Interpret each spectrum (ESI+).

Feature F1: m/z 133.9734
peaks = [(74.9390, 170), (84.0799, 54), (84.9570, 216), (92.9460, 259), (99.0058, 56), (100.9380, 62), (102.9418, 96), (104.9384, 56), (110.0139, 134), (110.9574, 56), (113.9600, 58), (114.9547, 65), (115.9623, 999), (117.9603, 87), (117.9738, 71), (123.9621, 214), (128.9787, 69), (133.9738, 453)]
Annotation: Likely inorganic or metal-containing ion. Estimated probability 0.80. Elutes at 10.0 min.

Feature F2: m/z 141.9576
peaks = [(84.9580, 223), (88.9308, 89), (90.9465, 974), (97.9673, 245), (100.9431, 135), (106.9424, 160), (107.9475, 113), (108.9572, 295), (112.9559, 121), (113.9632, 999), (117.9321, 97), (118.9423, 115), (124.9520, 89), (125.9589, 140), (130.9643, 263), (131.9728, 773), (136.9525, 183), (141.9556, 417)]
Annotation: Likely inorganic or metal-containing ion. Estimated probability 0.80. Elutes at 10.2 min.

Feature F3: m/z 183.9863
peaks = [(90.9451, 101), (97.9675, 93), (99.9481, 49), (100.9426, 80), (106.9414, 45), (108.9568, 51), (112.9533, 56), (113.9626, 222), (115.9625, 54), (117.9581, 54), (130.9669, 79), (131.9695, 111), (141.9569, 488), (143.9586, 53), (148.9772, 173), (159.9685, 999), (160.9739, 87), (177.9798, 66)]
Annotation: Likely inorganic or metal-containing ion. Estimated probability 0.80. Elutes at 10.3 min.

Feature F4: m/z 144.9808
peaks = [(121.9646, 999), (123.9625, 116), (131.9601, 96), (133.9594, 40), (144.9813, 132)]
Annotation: Likely inorganic or metal-containing ion. Estimated probability 0.80. Elutes at 9.8 min.

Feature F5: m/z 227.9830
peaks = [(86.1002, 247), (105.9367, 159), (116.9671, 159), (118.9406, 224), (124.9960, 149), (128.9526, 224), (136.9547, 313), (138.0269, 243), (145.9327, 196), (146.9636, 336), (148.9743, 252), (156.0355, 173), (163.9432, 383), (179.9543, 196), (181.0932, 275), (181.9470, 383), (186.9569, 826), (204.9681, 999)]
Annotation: Likely inorganic or metal-containing ion. Estimated probability 0.65. Elutes at 10.4 min.

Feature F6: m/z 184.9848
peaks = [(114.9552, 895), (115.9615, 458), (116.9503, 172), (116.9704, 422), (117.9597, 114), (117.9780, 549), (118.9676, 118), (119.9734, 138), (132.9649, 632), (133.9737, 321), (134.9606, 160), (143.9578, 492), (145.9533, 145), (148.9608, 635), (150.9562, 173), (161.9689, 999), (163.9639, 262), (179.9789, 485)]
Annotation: Likely inorganic or metal-containing ion. Estimated probability 0.80. Elutes at 10.0 min.

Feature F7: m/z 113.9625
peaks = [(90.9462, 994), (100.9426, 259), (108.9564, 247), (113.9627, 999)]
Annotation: Likely inorganic or metal-containing ion. Estimated probability 0.80. Elutes at 10.1 min.

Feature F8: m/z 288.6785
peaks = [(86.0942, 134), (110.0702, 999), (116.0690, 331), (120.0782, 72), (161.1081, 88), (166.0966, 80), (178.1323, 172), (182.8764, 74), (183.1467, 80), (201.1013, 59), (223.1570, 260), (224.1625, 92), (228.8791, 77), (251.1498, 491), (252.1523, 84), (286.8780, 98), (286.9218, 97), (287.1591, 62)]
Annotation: No formula scored well. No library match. Elutes at 10.0 min.

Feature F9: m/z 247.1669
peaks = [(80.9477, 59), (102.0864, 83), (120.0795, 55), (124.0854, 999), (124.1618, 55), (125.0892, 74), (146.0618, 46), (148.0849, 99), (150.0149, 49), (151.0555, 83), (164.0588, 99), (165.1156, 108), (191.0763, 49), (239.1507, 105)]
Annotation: Composition C12H19N6+; not identified further. This scan alone may not settle the call. Estimated probability 0.96. Elutes at 9.9 min.

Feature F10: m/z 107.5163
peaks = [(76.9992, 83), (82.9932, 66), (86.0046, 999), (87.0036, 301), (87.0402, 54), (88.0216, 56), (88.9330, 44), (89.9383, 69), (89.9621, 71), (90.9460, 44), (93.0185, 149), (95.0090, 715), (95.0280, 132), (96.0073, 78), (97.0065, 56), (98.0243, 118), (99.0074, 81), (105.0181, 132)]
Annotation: No formula scored well. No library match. Elutes at 10.2 min.

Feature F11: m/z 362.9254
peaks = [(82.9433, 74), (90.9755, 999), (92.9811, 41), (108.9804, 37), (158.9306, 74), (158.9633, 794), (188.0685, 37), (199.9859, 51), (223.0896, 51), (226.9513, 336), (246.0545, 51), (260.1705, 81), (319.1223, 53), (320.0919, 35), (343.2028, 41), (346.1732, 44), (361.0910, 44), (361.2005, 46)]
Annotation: Likely inorganic or metal-containing ion. Estimated probability 0.80. Elutes at 10.0 min.

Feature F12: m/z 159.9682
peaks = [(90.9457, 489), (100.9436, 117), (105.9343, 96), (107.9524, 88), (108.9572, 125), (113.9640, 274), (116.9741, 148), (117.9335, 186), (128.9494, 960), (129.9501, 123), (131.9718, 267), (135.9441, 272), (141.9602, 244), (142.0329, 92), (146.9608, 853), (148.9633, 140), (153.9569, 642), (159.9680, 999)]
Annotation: Likely inorganic or metal-containing ion. Estimated probability 0.80. Elutes at 10.2 min.

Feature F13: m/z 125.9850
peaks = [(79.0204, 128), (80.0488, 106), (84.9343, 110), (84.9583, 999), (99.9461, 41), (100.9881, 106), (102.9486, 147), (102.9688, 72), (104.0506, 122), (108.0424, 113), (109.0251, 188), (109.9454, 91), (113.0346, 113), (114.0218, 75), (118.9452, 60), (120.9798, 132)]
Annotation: Likely inorganic or metal-containing ion. This scan alone may not settle the call. Estimated probability 0.61. Elutes at 10.3 min.

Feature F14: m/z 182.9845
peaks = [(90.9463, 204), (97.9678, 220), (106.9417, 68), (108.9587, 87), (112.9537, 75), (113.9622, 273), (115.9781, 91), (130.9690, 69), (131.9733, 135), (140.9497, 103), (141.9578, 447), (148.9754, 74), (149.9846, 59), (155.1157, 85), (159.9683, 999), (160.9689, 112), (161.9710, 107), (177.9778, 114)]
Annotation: Likely inorganic or metal-containing ion. Estimated probability 0.80. Elutes at 10.3 min.

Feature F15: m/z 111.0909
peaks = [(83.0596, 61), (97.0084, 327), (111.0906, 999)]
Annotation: Neutral losses: C2H4 to 83.0596. Composition C6H11N2+; not identified further. This scan alone may not settle the call. Elutes at 10.0 min.

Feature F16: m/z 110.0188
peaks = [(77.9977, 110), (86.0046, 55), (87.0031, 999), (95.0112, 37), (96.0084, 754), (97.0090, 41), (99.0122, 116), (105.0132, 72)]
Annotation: Likely magnesium adduct ion: MgC2H7O2Na+. Estimated probability 0.81. Elutes at 10.2 min.

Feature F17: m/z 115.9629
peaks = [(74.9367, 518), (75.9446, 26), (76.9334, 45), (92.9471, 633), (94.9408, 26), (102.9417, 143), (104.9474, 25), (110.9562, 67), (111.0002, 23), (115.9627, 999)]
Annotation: Likely inorganic or metal-containing ion. This scan alone may not settle the call. Estimated probability 0.78. Elutes at 10.0 min.

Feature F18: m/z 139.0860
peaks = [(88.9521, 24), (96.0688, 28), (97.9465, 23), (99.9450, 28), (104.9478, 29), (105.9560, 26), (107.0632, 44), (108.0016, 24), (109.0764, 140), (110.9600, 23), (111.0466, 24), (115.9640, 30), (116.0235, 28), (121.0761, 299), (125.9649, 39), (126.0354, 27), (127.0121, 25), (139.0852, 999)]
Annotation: Composition C7H11N2O+; not identified further. This scan alone may not settle the call. Elutes at 10.3 min.

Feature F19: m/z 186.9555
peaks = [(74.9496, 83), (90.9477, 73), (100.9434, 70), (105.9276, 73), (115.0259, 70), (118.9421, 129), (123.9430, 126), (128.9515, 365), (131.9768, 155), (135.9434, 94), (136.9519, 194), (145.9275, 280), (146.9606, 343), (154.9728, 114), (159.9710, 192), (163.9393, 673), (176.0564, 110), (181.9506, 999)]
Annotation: Likely inorganic or metal-containing ion. Estimated probability 0.80. Elutes at 10.3 min.

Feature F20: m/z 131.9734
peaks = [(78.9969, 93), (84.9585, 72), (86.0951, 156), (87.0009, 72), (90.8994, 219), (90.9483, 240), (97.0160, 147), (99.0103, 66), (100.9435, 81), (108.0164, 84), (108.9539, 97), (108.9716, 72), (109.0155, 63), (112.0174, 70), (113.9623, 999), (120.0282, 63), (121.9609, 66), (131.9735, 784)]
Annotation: Likely iron adduct ion: FeC2H6NO2+. This scan alone may not settle the call. Estimated probability 0.94. Elutes at 10.1 min.

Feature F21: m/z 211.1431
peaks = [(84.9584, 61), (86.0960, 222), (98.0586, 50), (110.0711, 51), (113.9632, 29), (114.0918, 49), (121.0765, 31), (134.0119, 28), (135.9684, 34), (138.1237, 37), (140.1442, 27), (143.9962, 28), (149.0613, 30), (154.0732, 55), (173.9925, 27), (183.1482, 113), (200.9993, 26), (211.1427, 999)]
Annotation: Neutral losses: CO to 183.1482. Main product ions: 183.1482 C10H19N2O+, 86.0960 C5H12N+. Tentatively Cyclo(proline-leucine), CC(C)CC1NC(=O)C2CCCN2C1=O or a related isomer (C11H18N2O2, [M+H]+). Elutes at 10.2 min.

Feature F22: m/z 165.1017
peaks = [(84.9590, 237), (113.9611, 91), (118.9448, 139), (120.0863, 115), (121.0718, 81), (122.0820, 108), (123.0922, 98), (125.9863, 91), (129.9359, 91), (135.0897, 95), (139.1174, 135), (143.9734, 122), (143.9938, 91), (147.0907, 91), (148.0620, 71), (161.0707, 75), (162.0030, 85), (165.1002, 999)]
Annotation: Neutral losses: H2O to 147.0907, CH2O to 135.0897. Tentative composition C9H13N2O+. This scan alone may not settle the call. Elutes at 10.4 min.

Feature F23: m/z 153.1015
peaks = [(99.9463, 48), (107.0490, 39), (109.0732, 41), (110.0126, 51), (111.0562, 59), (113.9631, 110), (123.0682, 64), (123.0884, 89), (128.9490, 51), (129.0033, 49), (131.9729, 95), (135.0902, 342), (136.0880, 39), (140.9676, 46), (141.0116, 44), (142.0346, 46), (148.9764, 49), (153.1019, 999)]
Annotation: Neutral losses: H2O to 135.0902. Composition C8H13N2O+; not identified further. This scan alone may not settle the call. Elutes at 10.3 min.

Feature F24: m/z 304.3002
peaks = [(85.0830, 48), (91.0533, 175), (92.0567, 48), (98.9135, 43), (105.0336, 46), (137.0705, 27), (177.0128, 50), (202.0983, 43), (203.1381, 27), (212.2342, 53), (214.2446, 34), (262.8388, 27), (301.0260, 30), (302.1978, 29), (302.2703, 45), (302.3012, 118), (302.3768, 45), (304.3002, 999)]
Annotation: Low-mass fragments fit 91.0533 C7H7+. No formula scored well. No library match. Elutes at 9.9 min.

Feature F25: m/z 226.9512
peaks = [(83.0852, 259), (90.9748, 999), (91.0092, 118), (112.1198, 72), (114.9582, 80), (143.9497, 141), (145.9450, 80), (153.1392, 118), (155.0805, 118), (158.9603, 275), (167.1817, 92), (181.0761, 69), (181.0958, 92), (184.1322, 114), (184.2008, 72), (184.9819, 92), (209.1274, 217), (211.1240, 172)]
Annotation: Likely salt cluster ion: C3H3O6Na4+. This scan alone may not settle the call. Estimated probability 0.95. Elutes at 9.9 min.

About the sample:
Source: Escherichia coli
Mass spectrometer: maXis 4G
Study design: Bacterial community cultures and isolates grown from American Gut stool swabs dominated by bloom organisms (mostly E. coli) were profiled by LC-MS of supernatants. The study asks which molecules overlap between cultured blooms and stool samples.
Material: culture supernatant
Extract: solid-phase extraction, methanol eluate
Medium: tryptic soy broth
Data set: AMG Bloom Attack
